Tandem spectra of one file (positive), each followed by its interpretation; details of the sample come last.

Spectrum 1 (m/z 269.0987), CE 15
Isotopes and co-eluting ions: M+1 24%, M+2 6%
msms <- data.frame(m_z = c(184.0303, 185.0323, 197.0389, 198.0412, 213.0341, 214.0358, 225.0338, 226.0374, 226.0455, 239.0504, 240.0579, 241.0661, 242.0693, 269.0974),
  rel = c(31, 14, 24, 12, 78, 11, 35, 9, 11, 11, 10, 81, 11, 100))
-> C17H16OS, seen as [M+H]+; assigned to 2,4-Diethyl-thioxanthen-9-one, CCc1cc(CC)c2sc3ccccc3c(=O)c2c1. Class: Benzothiophenes. This scan alone may not settle the call. (p = 0.93). tR 812 s.
Possible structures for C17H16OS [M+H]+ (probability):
2,4-Diethyl-thioxanthen-9-one, CCc1cc(CC)c2sc3ccccc3c(=O)c2c1: 0.93
not listed: 0.07
Peak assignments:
269.0974: C17H17OS+ (precursor)
241.0661: C15H13OS+
239.0504: C15H11OS+
225.0338: C14H9OS+
213.0341: C13H9OS+
197.0389: C13H9S+

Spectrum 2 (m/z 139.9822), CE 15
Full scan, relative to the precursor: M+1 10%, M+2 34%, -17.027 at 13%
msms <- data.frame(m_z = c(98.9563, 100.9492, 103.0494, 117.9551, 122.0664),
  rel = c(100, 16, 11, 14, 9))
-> Reads as inorganic or metal-containing ion. This scan alone may not settle the call. (p = 0.78). tR 812 s.

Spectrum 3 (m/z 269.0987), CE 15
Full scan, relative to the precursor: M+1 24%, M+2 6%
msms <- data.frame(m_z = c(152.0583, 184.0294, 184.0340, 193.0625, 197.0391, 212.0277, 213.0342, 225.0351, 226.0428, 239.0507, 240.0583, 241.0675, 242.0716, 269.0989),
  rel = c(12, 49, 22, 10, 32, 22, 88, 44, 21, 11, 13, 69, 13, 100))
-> C17H16OS, seen as [M+H]+; assigned to 2,4-Diethyl-thioxanthen-9-one, CCc1cc(CC)c2sc3ccccc3c(=O)c2c1. This scan alone may not settle the call. (p = 0.93). tR 813 s.
Possible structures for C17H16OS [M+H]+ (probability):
2,4-Diethyl-thioxanthen-9-one, CCc1cc(CC)c2sc3ccccc3c(=O)c2c1: 0.93
not listed: 0.07
Peak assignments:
269.0989: C17H17OS+ (precursor)
241.0675: C15H13OS+
239.0507: C15H11OS+
225.0351: C14H9OS+
213.0342: C13H9OS+
197.0391: C13H9S+
193.0625: C14H9O+

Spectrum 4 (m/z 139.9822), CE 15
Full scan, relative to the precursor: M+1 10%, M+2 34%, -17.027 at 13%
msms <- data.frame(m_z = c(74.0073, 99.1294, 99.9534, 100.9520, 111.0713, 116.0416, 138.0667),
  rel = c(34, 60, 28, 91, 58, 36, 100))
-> Reads as inorganic or metal-containing ion. This scan alone may not settle the call. (p = 0.78). tR 813 s.

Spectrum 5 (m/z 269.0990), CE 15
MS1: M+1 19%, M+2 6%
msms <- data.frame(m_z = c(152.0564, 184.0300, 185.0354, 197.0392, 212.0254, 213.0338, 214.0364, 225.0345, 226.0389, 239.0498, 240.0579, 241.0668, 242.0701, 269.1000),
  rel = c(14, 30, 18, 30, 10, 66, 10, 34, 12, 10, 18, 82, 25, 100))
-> C17H16OS, seen as [M+H]+; assigned to 2,4-Diethyl-thioxanthen-9-one, CCc1cc(CC)c2sc3ccccc3c(=O)c2c1. Class: Benzothiophenes. This scan alone may not settle the call. (p = 0.93). tR 814 s.
Possible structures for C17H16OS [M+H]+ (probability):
2,4-Diethyl-thioxanthen-9-one, CCc1cc(CC)c2sc3ccccc3c(=O)c2c1: 0.93
not listed: 0.07
Peak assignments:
269.1000: C17H17OS+ (precursor)
241.0668: C15H13OS+
239.0498: C15H11OS+
225.0345: C14H9OS+
213.0338: C13H9OS+
197.0392: C13H9S+

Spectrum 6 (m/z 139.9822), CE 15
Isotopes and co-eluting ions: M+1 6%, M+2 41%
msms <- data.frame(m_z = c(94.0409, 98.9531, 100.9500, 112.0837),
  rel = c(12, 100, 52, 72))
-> Reads as inorganic or metal-containing ion. This scan alone may not settle the call. (p = 0.78). tR 814 s.

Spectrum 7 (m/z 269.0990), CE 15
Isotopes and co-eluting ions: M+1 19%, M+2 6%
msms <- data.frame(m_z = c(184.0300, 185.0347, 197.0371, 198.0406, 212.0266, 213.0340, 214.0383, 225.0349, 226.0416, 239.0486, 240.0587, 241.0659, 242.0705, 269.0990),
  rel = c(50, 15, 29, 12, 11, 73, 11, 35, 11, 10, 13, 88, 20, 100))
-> C17H16OS, seen as [M+H]+; assigned to 2,4-Diethyl-thioxanthen-9-one, CCc1cc(CC)c2sc3ccccc3c(=O)c2c1. Class: Benzothiophenes. This scan alone may not settle the call. (p = 0.93). tR 815 s.
Possible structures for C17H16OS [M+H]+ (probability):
2,4-Diethyl-thioxanthen-9-one, CCc1cc(CC)c2sc3ccccc3c(=O)c2c1: 0.93
not listed: 0.07
Peak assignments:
269.0990: C17H17OS+ (precursor)
241.0659: C15H13OS+
225.0349: C14H9OS+
213.0340: C13H9OS+

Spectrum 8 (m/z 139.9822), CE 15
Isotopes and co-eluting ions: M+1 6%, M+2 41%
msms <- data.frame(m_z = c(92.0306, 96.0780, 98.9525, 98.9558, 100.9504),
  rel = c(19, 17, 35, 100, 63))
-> Reads as inorganic or metal-containing ion. This scan alone may not settle the call. (p = 0.78). tR 815 s.

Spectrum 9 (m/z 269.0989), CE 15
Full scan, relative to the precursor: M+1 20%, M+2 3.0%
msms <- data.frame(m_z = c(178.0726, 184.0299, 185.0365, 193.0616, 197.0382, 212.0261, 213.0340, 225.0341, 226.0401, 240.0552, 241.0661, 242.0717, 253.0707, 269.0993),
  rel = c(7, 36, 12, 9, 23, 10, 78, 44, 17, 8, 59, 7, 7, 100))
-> C17H16OS, seen as [M+H]+; assigned to 2,4-Diethyl-thioxanthen-9-one, CCc1cc(CC)c2sc3ccccc3c(=O)c2c1. Class: Benzothiophenes. This scan alone may not settle the call. (p = 0.93). tR 816 s.
Possible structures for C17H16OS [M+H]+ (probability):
2,4-Diethyl-thioxanthen-9-one, CCc1cc(CC)c2sc3ccccc3c(=O)c2c1: 0.93
not listed: 0.07
Peak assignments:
269.0993: C17H17OS+ (precursor)
241.0661: C15H13OS+
225.0341: C14H9OS+
213.0340: C13H9OS+

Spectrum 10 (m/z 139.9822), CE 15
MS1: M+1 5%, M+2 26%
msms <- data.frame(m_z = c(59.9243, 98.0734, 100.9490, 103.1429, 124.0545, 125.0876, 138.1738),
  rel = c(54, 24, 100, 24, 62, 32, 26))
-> Reads as inorganic or metal-containing ion. This scan alone may not settle the call. (p = 0.77). tR 816 s.

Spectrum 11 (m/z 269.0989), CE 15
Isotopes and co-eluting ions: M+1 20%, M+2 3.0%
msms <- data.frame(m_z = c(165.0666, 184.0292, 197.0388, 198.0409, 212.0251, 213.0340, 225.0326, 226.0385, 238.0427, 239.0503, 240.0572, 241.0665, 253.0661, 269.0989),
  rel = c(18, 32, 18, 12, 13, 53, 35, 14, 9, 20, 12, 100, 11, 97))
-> Tentatively 2,4-Diethyl-thioxanthen-9-one, CCc1cc(CC)c2sc3ccccc3c(=O)c2c1 (C17H16OS, [M+H]+). Class: Benzothiophenes. This scan alone may not settle the call. (p = 0.50). tR 817 s.
Possible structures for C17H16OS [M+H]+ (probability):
2,4-Diethyl-thioxanthen-9-one, CCc1cc(CC)c2sc3ccccc3c(=O)c2c1: 0.50
2,3-diethylthioxanthen-9-one, CCc1cc2sc3ccccc3c(=O)c2cc1CC: 0.04
not listed: 0.46
Peak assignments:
269.0989: C17H17OS+ (precursor)
253.0661: C16H13OS+
241.0665: C15H13OS+
239.0503: C15H11OS+
213.0340: C13H9OS+
197.0388: C13H9S+

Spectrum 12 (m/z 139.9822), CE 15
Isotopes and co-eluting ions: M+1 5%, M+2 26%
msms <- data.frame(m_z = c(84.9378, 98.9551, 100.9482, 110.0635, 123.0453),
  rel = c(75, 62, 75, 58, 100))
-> Reads as inorganic or metal-containing ion. This scan alone may not settle the call. (p = 0.78). tR 817 s.

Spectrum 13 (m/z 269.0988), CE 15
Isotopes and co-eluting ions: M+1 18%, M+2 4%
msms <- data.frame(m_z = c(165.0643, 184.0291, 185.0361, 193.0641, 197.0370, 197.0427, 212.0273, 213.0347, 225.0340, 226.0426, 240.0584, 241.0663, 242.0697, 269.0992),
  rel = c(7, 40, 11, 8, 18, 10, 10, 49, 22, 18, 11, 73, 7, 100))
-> Tentatively 2,4-Diethyl-thioxanthen-9-one, CCc1cc(CC)c2sc3ccccc3c(=O)c2c1 (C17H16OS, [M+H]+). Class: Benzothiophenes. This scan alone may not settle the call. (p = 0.50). tR 818 s.
Possible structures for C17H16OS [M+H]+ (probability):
2,4-Diethyl-thioxanthen-9-one, CCc1cc(CC)c2sc3ccccc3c(=O)c2c1: 0.50
2,3-diethylthioxanthen-9-one, CCc1cc2sc3ccccc3c(=O)c2cc1CC: 0.04
not listed: 0.46
Peak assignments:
269.0992: C17H17OS+ (precursor)
241.0663: C15H13OS+
225.0340: C14H9OS+
213.0347: C13H9OS+
197.0427: C13H9S+
193.0641: C14H9O+

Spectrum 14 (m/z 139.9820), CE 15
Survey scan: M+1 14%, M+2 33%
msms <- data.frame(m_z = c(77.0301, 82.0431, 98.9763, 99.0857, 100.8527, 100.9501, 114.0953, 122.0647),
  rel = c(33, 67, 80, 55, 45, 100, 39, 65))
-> Reads as inorganic or metal-containing ion. This scan alone may not settle the call. (p = 0.78). tR 818 s.

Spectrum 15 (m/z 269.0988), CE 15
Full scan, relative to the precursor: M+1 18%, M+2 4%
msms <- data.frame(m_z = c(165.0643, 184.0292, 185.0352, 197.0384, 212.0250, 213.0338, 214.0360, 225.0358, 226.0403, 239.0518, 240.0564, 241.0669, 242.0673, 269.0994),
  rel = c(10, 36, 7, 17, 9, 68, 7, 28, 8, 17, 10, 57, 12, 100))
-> Tentatively 2,4-Diethyl-thioxanthen-9-one, CCc1cc(CC)c2sc3ccccc3c(=O)c2c1 (C17H16OS, [M+H]+). Class: Benzothiophenes. This scan alone may not settle the call. (p = 0.50). tR 819 s.
Possible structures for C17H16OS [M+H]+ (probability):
2,4-Diethyl-thioxanthen-9-one, CCc1cc(CC)c2sc3ccccc3c(=O)c2c1: 0.50
2,3-diethylthioxanthen-9-one, CCc1cc2sc3ccccc3c(=O)c2cc1CC: 0.04
not listed: 0.46
Peak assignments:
269.0994: C17H17OS+ (precursor)
241.0669: C15H13OS+
239.0518: C15H11OS+
225.0358: C14H9OS+
213.0338: C13H9OS+

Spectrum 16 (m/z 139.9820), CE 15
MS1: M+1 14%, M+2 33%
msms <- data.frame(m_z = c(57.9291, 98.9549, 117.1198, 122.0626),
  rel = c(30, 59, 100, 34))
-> Reads as inorganic or metal-containing ion. This scan alone may not settle the call. (p = 0.78). tR 819 s.

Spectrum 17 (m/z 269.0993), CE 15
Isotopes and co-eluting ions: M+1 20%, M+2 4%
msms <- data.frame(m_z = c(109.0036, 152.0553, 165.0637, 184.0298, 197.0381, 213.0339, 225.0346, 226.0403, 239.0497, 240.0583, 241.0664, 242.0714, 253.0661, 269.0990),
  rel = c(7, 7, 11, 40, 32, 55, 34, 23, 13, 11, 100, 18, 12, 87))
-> C17H16OS, seen as [M+H]+; assigned to 2,4-Diethyl-thioxanthen-9-one, CCc1cc(CC)c2sc3ccccc3c(=O)c2c1. Class: Benzothiophenes. This scan alone may not settle the call. (p = 0.93). tR 820 s.
Possible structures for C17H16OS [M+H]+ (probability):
2,4-Diethyl-thioxanthen-9-one, CCc1cc(CC)c2sc3ccccc3c(=O)c2c1: 0.93
not listed: 0.07
Peak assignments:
269.0990: C17H17OS+ (precursor)
253.0661: C16H13OS+
241.0664: C15H13OS+
239.0497: C15H11OS+
225.0346: C14H9OS+
213.0339: C13H9OS+

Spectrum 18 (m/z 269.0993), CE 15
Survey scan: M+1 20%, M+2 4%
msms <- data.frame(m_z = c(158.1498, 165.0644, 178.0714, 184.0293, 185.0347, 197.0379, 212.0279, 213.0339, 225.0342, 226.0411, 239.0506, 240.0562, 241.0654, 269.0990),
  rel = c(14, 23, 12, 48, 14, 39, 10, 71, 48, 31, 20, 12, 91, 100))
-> C17H16OS, seen as [M+H]+; assigned to 2,4-Diethyl-thioxanthen-9-one, CCc1cc(CC)c2sc3ccccc3c(=O)c2c1. Class: Benzothiophenes. This scan alone may not settle the call. (p = 0.93). tR 821 s.
Possible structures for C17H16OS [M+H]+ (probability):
2,4-Diethyl-thioxanthen-9-one, CCc1cc(CC)c2sc3ccccc3c(=O)c2c1: 0.93
not listed: 0.07
Peak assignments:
269.0990: C17H17OS+ (precursor)
241.0654: C15H13OS+
239.0506: C15H11OS+
225.0342: C14H9OS+
213.0339: C13H9OS+

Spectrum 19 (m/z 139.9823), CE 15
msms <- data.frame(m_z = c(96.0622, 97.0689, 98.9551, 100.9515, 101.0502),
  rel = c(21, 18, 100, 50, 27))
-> Reads as inorganic or metal-containing ion. This scan alone may not settle the call. (p = 0.78). tR 821 s.

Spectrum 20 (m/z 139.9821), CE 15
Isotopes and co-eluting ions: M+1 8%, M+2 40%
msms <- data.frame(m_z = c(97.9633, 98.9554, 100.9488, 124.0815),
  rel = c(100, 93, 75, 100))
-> Reads as inorganic or metal-containing ion. This scan alone may not settle the call. (p = 0.78). tR 822 s.

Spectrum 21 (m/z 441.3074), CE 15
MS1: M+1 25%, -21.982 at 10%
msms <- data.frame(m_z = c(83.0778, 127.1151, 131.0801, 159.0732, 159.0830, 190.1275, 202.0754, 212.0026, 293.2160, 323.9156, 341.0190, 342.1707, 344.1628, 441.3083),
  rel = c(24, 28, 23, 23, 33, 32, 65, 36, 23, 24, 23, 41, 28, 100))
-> No formula scored well. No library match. tR 824 s.

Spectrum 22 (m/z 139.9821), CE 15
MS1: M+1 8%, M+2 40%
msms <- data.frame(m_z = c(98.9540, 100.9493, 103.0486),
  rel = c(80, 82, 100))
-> Reads as inorganic or metal-containing ion. This scan alone may not settle the call. (p = 0.78). tR 824 s.

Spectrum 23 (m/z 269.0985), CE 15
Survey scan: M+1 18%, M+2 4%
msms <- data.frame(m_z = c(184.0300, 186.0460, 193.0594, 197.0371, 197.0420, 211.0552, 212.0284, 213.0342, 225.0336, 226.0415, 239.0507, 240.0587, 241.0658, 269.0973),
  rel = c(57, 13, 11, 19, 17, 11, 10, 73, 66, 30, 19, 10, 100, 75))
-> Tentatively 2,4-Diethyl-thioxanthen-9-one, CCc1cc(CC)c2sc3ccccc3c(=O)c2c1 (C17H16OS, [M+H]+). This scan alone may not settle the call. (p = 0.50). tR 825 s.
Possible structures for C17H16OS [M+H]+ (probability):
2,4-Diethyl-thioxanthen-9-one, CCc1cc(CC)c2sc3ccccc3c(=O)c2c1: 0.50
not listed: 0.50
Peak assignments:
269.0973: C17H17OS+ (precursor)
241.0658: C15H13OS+
239.0507: C15H11OS+
225.0336: C14H9OS+
213.0342: C13H9OS+
211.0552: C14H11S+
197.0420: C13H9S+

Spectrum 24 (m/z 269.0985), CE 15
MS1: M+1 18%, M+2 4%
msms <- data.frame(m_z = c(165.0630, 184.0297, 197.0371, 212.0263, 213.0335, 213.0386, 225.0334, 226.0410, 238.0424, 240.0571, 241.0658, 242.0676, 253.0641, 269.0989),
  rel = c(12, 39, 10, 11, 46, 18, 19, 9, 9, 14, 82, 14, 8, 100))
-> Tentatively 2,4-Diethyl-thioxanthen-9-one, CCc1cc(CC)c2sc3ccccc3c(=O)c2c1 (C17H16OS, [M+H]+). This scan alone may not settle the call. (p = 0.59). tR 826 s.
Possible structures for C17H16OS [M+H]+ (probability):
2,4-Diethyl-thioxanthen-9-one, CCc1cc(CC)c2sc3ccccc3c(=O)c2c1: 0.59
1,4-diethylthioxanthen-9-one, CCc1ccc(CC)c2c(=O)c3ccccc3sc12: 0.03
not listed: 0.38
Peak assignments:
269.0989: C17H17OS+ (precursor)
253.0641: C16H13OS+
241.0658: C15H13OS+
225.0334: C14H9OS+
213.0335: C13H9OS+

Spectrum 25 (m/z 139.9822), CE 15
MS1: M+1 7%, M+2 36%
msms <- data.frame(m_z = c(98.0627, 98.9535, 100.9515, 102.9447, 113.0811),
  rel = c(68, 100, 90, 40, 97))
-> Reads as inorganic or metal-containing ion. This scan alone may not settle the call. (p = 0.78). tR 826 s.

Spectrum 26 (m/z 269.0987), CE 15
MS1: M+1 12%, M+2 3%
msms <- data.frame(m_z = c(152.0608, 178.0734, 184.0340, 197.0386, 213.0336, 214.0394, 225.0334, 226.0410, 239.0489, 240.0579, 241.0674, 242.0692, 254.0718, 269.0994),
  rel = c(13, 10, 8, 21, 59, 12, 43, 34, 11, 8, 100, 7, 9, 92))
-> Tentatively 2,4-Diethyl-thioxanthen-9-one, CCc1cc(CC)c2sc3ccccc3c(=O)c2c1 (C17H16OS, [M+H]+). This scan alone may not settle the call. (p = 0.56). tR 827 s.
Possible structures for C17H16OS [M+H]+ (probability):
2,4-Diethyl-thioxanthen-9-one, CCc1cc(CC)c2sc3ccccc3c(=O)c2c1: 0.56
not listed: 0.44
Peak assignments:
269.0994: C17H17OS+ (precursor)
241.0674: C15H13OS+
239.0489: C15H11OS+
225.0334: C14H9OS+
213.0336: C13H9OS+

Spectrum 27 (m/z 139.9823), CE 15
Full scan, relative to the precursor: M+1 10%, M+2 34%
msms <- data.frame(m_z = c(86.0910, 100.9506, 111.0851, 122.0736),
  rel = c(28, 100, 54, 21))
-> Reads as inorganic or metal-containing ion. This scan alone may not settle the call. (p = 0.78). tR 828 s.

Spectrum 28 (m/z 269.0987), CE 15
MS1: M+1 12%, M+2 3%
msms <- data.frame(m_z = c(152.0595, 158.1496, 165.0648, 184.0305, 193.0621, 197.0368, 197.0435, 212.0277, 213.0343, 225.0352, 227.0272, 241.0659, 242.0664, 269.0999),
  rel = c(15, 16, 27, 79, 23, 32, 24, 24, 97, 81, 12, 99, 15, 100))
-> Tentatively 2,4-Diethyl-thioxanthen-9-one, CCc1cc(CC)c2sc3ccccc3c(=O)c2c1 (C17H16OS, [M+H]+). This scan alone may not settle the call. (p = 0.57). tR 828 s.
Possible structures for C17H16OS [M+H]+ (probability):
2,4-Diethyl-thioxanthen-9-one, CCc1cc(CC)c2sc3ccccc3c(=O)c2c1: 0.57
2,3-diethylthioxanthen-9-one, CCc1cc2sc3ccccc3c(=O)c2cc1CC: 0.04
not listed: 0.39
Peak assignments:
269.0999: C17H17OS+ (precursor)
241.0659: C15H13OS+
225.0352: C14H9OS+
213.0343: C13H9OS+
193.0621: C14H9O+

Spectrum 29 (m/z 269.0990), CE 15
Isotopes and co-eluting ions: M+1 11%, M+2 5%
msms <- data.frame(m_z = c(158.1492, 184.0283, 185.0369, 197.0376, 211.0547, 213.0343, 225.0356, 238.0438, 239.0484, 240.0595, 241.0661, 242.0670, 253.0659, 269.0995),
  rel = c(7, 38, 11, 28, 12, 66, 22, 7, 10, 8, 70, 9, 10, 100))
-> Tentatively 2,4-Diethyl-thioxanthen-9-one, CCc1cc(CC)c2sc3ccccc3c(=O)c2c1 (C17H16OS, [M+H]+). This scan alone may not settle the call. (p = 0.57). tR 829 s.
Possible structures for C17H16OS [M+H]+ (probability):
2,4-Diethyl-thioxanthen-9-one, CCc1cc(CC)c2sc3ccccc3c(=O)c2c1: 0.57
2,3-diethylthioxanthen-9-one, CCc1cc2sc3ccccc3c(=O)c2cc1CC: 0.04
not listed: 0.39
Peak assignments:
269.0995: C17H17OS+ (precursor)
253.0659: C16H13OS+
241.0661: C15H13OS+
225.0356: C14H9OS+
213.0343: C13H9OS+
211.0547: C14H11S+

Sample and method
MS platform: Waters SYNAPT G2-S
